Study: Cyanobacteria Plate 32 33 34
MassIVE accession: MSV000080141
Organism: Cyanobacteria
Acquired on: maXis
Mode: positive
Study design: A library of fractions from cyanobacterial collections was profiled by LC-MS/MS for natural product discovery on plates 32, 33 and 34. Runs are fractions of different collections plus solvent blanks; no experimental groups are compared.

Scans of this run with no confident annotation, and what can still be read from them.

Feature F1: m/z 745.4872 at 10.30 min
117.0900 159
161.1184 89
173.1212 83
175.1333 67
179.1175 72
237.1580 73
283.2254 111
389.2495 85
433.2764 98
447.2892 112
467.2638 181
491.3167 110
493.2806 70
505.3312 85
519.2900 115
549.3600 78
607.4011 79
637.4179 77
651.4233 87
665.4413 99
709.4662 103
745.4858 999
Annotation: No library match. No formula scored well. Neutral losses: 2 H2O to 709.4662.

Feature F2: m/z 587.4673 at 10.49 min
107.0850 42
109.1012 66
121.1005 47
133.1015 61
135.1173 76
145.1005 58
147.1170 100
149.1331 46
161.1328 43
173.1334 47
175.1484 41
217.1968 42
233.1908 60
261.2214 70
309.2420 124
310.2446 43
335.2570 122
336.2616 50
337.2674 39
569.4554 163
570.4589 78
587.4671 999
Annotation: Best ion formula, uncertain: C37H63O5+.
Fragment ions: 587.4671 C37H63O5+ (precursor); 569.4554 C37H61O4+ loss of H2O; 335.2570 C21H35O3+; 309.2420 C19H33O3+; 261.2214 C18H29O+; 233.1908 C16H25O+; 175.1484 C13H19+; 173.1334 C13H17+; 161.1328 C12H17+; 149.1331 C11H17+; 147.1170 C11H15+; 145.1005 C11H13+; 135.1173 C10H15+; 133.1015 C10H13+; 121.1005 C9H13+; 109.1012 C8H13+; 107.0850 C8H11+

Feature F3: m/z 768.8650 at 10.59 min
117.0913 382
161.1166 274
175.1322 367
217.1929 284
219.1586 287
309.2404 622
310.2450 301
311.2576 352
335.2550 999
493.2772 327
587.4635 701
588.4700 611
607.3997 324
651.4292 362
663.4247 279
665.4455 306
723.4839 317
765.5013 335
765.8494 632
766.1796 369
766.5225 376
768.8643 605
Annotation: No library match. No formula scored well. By mass alone: 117.0913 C6H13O2+.

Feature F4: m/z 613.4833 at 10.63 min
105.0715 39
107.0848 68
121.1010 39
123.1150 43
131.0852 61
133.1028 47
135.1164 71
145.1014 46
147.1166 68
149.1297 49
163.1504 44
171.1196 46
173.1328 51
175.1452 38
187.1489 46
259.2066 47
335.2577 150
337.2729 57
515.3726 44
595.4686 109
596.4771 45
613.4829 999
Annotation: Best ion formula, uncertain: C39H65O5+. Confidence 0.88.
Fragment ions: 613.4829 C39H65O5+ (precursor); 596.4771 C39H64O4+•; 595.4686 C39H63O4+ loss of H2O; 515.3726 C32H51O5+ loss of C7H14; 337.2729 C21H37O3+; 335.2577 C21H35O3+; 259.2066 C18H27O+; 187.1489 C14H19+; 173.1328 C13H17+; 147.1166 C11H15+; 145.1014 C11H13+; 135.1164 C10H15+; 131.0852 C10H11+; 121.1010 C9H13+; 107.0848 C8H11+

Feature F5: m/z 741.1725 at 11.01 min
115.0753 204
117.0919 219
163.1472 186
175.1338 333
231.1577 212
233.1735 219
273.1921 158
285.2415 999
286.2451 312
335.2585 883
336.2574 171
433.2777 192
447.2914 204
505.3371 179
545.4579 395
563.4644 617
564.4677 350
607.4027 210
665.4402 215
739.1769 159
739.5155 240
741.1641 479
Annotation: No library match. No formula scored well. By mass alone: 117.0919 C6H13O2+.

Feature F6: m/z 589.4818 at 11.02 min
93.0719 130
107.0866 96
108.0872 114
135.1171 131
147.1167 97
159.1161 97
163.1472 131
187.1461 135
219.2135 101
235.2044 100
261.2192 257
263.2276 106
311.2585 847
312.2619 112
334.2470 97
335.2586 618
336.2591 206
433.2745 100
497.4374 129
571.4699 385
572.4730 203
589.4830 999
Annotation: Likely formula C37H64O5 ([M+H]+, ion C37H65O5+). This scan alone may not settle the call. Confidence 0.83.
Fragment ions: 589.4830 C37H65O5+ (precursor); 571.4699 C37H63O4+ loss of H2O; 497.4374 C34H57O2+ loss of C3H8O3; 335.2586 C21H35O3+; 311.2585 C19H35O3+; 235.2044 C16H27O+; 163.1472 C12H19+; 159.1161 C12H15+; 147.1167 C11H15+; 135.1171 C10H15+; 107.0866 C8H11+

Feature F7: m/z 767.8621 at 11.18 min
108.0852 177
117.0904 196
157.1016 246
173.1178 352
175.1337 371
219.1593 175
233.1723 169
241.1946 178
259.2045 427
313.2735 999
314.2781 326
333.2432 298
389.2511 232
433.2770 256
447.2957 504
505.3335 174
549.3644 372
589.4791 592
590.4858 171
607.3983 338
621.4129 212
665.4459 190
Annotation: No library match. No formula scored well. By mass alone: 173.1178 C9H17O3+, 157.1016 C12H13+.

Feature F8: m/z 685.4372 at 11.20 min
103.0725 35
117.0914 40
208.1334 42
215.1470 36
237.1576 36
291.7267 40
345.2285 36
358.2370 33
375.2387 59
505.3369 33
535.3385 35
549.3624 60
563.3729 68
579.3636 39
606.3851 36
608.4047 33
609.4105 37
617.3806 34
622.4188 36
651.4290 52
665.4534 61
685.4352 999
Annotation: Best ion formula, uncertain: C42H63NaO4P+. This ion alone may not settle the call.
